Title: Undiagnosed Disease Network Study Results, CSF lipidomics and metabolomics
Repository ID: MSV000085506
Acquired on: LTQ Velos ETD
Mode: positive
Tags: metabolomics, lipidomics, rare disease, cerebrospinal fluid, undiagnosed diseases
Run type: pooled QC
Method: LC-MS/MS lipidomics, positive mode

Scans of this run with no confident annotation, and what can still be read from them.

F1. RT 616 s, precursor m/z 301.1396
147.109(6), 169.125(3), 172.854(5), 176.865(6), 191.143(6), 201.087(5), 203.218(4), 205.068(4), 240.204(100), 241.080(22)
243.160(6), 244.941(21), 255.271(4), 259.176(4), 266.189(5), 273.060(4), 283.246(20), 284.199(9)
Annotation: The ion is C16H22NaO4+. Another ion of the same compound would help confirm this.

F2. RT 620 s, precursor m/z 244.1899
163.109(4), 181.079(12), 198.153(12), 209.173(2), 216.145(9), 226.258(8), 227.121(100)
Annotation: The ion is C13H26NO3+. A better scan would help confirm this. Some main peaks are unassigned, so the spectrum may be mixed.

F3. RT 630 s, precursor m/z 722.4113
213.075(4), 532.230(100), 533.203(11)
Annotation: [M+Na]+ of C42H57N3O6; best candidate, uncertain: Antioxidant TH-1790, Cc1cc(C(C)(C)C)c(O)c(C)c1Cn1c(=O)n(Cc2c(C)cc(C(C)(C)C)c(O)c2C)c(=O)n(Cc2c(C)cc(C(C)(C)C)c(O)c2C)c1=O. A better scan would help confirm this.
Structure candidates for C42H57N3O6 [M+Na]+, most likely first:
  Antioxidant TH-1790, Cc1cc(C(C)(C)C)c(O)c(C)c1Cn1c(=O)n(Cc2c(C)cc(C(C)(C)C)c(O)c2C)c(=O)n(Cc2c(C)cc(C(C)(C)C)c(O)c2C)c1=O: 53%
  CCc1cc(Cn2c(=O)n(Cc3cc(CC)c(O)c(C(C)(C)C)c3)c(=O)n(Cc3cc(CC)c(O)c(C(C)(C)C)c3)c2=O)cc(C(C)(C)C)c1O: 3%
  CC(C)c1cc(Cn2c(=O)n(Cc3cc(C(C)C)c(O)c(C(C)C)c3)c(=O)n(Cc3cc(C(C)C)c(O)c(C(C)C)c3)c2=O)cc(C(C)C)c1O: 3%
  something else: 41%
